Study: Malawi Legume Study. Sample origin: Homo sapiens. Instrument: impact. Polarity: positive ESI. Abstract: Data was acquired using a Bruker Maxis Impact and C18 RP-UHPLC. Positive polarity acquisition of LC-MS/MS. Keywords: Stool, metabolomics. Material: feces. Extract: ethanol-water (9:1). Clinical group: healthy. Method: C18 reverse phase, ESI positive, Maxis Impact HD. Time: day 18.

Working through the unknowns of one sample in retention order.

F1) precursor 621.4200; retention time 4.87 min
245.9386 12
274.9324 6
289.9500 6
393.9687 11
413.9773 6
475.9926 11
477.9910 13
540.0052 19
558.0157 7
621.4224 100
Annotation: Best ion formula, uncertain: C30H62NaO11+. Another ion of the same compound would help confirm this.

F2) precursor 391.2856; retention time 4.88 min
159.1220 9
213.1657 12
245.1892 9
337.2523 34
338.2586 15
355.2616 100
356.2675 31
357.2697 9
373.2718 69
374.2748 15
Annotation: Composition C24H39O4+; not identified further. Class: Steroids and steroid derivatives. A better scan would help confirm this.
Peak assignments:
m/z 373.2718 C24H37O3+ (H2O lost)
m/z 355.2616 C24H35O2+ (2 H2O lost)
m/z 337.2523 C24H33O+ (3 H2O lost)
m/z 245.1892 C17H25O+
Candidates, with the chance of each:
3a,7k-chenodeoxy-cholic-acid, CC(CCC(=O)O)C1CCC2C3C(=O)CC4CC(O)CCC4(C)C3CCC12C as [M+H]+, p=12%
1alpha-Hydroxy-3-oxo-5beta-cholan-24-oic Acid, CC(CCC(=O)O)C1CCC2C3CCC4CC(=O)CC(O)C4(C)C3CCC12C as [M+H]+, p=6%
3beta-Hydroxy-11-oxo-5beta-cholan-24-oic Acid, CC(CCC(=O)O)C1CCC2C3CCC4CC(O)CCC4(C)C3C(=O)CC12C as [M+H]+, p=5%
CC(CCC(=O)O)C1CCC2C3C(O)CC4CC(O)CCC4(C)C3C(O)CC12C as [M+H-H2O]+, p=4%
6beta-Hydroxy-3-oxo-5beta-cholan-24-oic Acid, CC(CCC(=O)O)C1CCC2C3CC(O)C4CC(=O)CCC4(C)C3CCC12C as [M+H]+, p=4%
none of these, p=69%

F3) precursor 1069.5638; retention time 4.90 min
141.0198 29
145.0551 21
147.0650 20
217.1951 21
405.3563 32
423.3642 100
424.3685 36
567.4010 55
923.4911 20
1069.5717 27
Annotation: [M+H]+ of C54H84O21; probably Soyasaponin bg, CC1=C(O)C(=O)CC(OC2CC(C)(C)CC3C4=CCC5C6(C)CCC(OC7OC(C(=O)O)C(O)C(O)C7OC7OC(CO)C(O)C(O)C7OC7OC(C)C(O)C(O)C7O)C(C)(CO)C6CCC5(C)C4(C)CCC23C)O1 or a near isomer.
Peak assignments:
m/z 923.4911 C44H75O20+
m/z 423.3642 C30H47O+
m/z 405.3563 C23H49O5+
m/z 217.1951 C16H25+
m/z 147.0650 C6H11O4+
Candidates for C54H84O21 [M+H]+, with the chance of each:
Soyasaponin bg, CC1=C(O)C(=O)CC(OC2CC(C)(C)CC3C4=CCC5C6(C)CCC(OC7OC(C(=O)O)C(O)C(O)C7OC7OC(CO)C(O)C(O)C7OC7OC(C)C(O)C(O)C7O)C(C)(CO)C6CCC5(C)C4(C)CCC23C)O1, p=45%
none of these, p=55%

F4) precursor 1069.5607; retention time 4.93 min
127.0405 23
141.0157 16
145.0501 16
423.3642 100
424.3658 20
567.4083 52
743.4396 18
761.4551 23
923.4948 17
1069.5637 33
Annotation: Tentatively Soyasaponin bg, CC1=C(O)C(=O)CC(OC2CC(C)(C)CC3C4=CCC5C6(C)CCC(OC7OC(C(=O)O)C(O)C(O)C7OC7OC(CO)C(O)C(O)C7OC7OC(C)C(O)C(O)C7O)C(C)(CO)C6CCC5(C)C4(C)CCC23C)O1 or a related isomer (C54H84O21, [M+H]+).
Peak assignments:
m/z 1069.5637 C54H85O21+ precursor
m/z 923.4948 C48H75O17+
m/z 761.4551 C35H69O17+
m/z 423.3642 C30H47O+
m/z 145.0501 C6H9O4+
Candidates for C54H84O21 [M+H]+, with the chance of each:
Soyasaponin bg, CC1=C(O)C(=O)CC(OC2CC(C)(C)CC3C4=CCC5C6(C)CCC(OC7OC(C(=O)O)C(O)C(O)C7OC7OC(CO)C(O)C(O)C7OC7OC(C)C(O)C(O)C7O)C(C)(CO)C6CCC5(C)C4(C)CCC23C)O1, p=58%
none of these, p=42%

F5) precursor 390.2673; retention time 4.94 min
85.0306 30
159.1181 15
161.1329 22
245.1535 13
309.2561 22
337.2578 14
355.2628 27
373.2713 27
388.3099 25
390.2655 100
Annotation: Best ion formula, uncertain: C23H36NO4+. A better scan would help confirm this.

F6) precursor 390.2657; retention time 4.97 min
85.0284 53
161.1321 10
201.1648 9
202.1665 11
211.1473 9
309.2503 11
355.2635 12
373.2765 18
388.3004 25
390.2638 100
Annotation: Best ion formula, uncertain: C23H36NO4+.

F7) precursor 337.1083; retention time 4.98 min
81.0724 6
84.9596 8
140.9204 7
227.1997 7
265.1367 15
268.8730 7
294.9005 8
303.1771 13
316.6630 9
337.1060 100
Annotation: Best ion formula, uncertain: C20H17O5+. A better scan would help confirm this.

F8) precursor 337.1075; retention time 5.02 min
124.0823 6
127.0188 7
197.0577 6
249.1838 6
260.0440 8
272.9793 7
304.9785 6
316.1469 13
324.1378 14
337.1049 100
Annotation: Best ion formula, uncertain: C20H17O5+. A better scan would help confirm this.

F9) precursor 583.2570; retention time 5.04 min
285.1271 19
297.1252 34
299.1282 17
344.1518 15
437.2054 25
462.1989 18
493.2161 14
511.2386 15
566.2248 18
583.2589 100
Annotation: Best ion formula, uncertain: C33H35N4O6+.
Peak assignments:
m/z 583.2589 C33H35N4O6+ precursor
m/z 566.2248 C33H32N3O6+ (NH3 lost)
m/z 493.2161 C31H29N2O4+ (C2H6N2O2 lost)
m/z 462.1989 C26H28N3O5+
m/z 437.2054 C25H29N2O5+
m/z 285.1271 C21H17O+

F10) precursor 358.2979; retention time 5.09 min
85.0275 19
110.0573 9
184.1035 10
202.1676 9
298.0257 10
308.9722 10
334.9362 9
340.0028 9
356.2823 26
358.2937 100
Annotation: Best ion formula, uncertain: C20H40NO4+. A better scan would help confirm this.

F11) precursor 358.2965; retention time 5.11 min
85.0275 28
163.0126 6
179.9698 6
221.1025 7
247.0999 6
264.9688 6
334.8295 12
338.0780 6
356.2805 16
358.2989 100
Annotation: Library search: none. No confident formula.

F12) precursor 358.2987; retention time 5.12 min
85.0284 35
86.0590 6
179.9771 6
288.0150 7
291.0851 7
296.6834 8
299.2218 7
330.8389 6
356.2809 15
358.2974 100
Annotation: Best ion formula, uncertain: C20H40NO4+. A better scan would help confirm this.

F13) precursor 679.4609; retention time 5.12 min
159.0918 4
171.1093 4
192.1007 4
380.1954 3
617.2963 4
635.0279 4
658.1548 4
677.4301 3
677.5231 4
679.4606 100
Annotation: Best ion formula, uncertain: C33H68NaO12+. Another ion of the same compound would help confirm this.

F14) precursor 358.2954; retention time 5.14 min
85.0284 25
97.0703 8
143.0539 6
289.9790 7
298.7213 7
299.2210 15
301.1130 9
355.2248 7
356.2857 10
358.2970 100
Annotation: Best ion formula, uncertain: C20H40NO4+.

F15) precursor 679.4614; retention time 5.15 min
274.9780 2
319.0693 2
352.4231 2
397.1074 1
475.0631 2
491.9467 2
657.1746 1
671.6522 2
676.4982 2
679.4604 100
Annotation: Best ion formula, uncertain: C33H68NaO12+. Another ion of the same compound would help confirm this.

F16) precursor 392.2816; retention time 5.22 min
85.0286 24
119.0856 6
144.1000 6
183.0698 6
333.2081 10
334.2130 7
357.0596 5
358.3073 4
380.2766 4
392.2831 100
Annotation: Best ion formula, uncertain: C23H38NO4+.

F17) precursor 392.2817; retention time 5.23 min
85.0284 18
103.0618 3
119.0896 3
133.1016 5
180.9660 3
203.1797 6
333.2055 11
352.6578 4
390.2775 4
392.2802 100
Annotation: Best ion formula, uncertain: C23H38NO4+.

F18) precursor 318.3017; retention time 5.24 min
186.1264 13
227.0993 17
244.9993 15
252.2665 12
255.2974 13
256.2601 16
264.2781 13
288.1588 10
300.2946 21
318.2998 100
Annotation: Best ion formula, uncertain: C18H40NO3+.

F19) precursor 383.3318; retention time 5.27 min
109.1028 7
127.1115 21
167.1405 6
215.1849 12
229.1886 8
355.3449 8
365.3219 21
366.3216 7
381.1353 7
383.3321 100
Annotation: Best ion formula, uncertain: C27H43O+.

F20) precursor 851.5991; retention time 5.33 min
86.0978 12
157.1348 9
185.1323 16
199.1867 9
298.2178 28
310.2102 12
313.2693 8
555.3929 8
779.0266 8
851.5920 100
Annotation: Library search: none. No confident formula. Low-mass fragments fit 157.1348 C8H17N2O+, 86.0978 C5H12N+. Often a marker: 86.0978 (leucine or isoleucine immonium); isomers are possible.

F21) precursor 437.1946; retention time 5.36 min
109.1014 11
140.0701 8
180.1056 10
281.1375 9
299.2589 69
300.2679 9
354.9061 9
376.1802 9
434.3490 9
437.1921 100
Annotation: Best ion formula, uncertain: C24H30NaO6+. A better scan would help confirm this.

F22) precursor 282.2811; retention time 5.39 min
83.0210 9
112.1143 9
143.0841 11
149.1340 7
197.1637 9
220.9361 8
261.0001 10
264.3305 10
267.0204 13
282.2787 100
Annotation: Best ion formula, uncertain: C18H36NO+. A better scan would help confirm this.

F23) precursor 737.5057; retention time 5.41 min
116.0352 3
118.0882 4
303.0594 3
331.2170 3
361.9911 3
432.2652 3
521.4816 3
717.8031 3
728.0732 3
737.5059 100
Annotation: Composition C36H74NaO13+; not identified further. Another ion of the same compound would help confirm this.

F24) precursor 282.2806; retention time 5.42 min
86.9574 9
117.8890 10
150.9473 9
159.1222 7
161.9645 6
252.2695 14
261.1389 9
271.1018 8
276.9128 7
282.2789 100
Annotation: Composition C18H36NO+; not identified further. A better scan would help confirm this.

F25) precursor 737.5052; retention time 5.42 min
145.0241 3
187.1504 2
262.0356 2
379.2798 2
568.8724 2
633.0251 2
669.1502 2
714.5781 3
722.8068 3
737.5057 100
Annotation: Composition C36H74NaO13+; not identified further. Another ion of the same compound would help confirm this.

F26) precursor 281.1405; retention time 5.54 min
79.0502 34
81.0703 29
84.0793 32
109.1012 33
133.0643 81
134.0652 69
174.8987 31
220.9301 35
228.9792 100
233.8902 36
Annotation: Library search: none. No confident formula. Low-mass fragments fit 109.1012 C8H13+, 81.0703 C6H9+.

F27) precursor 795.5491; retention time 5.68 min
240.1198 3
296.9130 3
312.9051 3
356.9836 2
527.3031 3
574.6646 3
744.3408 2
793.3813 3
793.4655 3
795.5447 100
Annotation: Best ion formula, uncertain: C39H80NaO14+. Another ion of the same compound would help confirm this.

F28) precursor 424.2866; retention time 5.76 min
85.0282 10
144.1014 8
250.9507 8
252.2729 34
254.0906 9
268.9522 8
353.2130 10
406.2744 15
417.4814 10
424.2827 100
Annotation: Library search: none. No confident formula. Precursor loses H2O to 406.2744. Low-mass fragments fit 85.0282 C4H5O2+.

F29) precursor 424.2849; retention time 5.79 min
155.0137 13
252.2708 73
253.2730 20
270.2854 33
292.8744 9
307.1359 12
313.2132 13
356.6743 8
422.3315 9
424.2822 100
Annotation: Best ion formula, uncertain: C20H43NO6P+. A better scan would help confirm this.

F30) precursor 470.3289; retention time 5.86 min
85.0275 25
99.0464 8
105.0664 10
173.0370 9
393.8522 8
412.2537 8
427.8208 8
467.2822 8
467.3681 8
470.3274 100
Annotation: Best ion formula, uncertain: C29H44NO4+. A better scan would help confirm this.

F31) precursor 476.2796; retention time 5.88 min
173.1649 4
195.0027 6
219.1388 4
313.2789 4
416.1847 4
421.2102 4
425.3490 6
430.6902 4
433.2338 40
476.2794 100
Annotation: Best ion formula, uncertain: C23H43NO7P+. A better scan would help confirm this.
Peak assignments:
m/z 476.2794 C23H43NO7P+ precursor
m/z 433.2338 C21H38O7P+ (C2H5N lost)
m/z 219.1388 C14H19O2+

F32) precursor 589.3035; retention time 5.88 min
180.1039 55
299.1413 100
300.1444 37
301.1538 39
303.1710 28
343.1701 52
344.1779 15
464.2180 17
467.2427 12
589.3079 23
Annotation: Best ion formula, uncertain: C33H41N4O6+. Class: Tetrapyrroles and derivatives.
Peak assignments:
m/z 589.3079 C33H41N4O6+ precursor
m/z 464.2180 C26H30N3O5+
m/z 344.1779 C22H22N3O+
m/z 343.1701 C24H23O2+
m/z 303.1710 C17H23N2O3+
m/z 301.1538 C17H21N2O3+
Candidates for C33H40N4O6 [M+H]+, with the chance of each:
C=CC1=C(C)C(CC2=NC(=Cc3[nH]c(CC4NC(=O)C(C)=C4CC)c(C)c3CCC(=O)O)C(CCC(=O)O)=C2C)NC1=O, p=35%
none of these, p=65%

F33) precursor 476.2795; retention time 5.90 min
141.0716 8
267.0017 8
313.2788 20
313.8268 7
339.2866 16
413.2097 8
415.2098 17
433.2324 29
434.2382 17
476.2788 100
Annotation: Composition C21H44NNaO7P+; not identified further. A better scan would help confirm this.

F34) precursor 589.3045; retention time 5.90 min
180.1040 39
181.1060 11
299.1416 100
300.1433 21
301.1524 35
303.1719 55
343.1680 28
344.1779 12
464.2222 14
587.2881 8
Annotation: Tentatively C=CC1=C(C)C(Cc2[nH]c(Cc3[nH]c(C=C4NC(=O)C(C)=C4CC)c(C)c3CCC(=O)O)c(CCC(=O)O)c2C)NC1=O or a related isomer (C33H40N4O6, [M+H]+). Class: Tetrapyrroles and derivatives.
Peak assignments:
m/z 464.2222 C31H30NO3+
m/z 344.1779 C22H22N3O+
m/z 303.1719 C17H23N2O3+
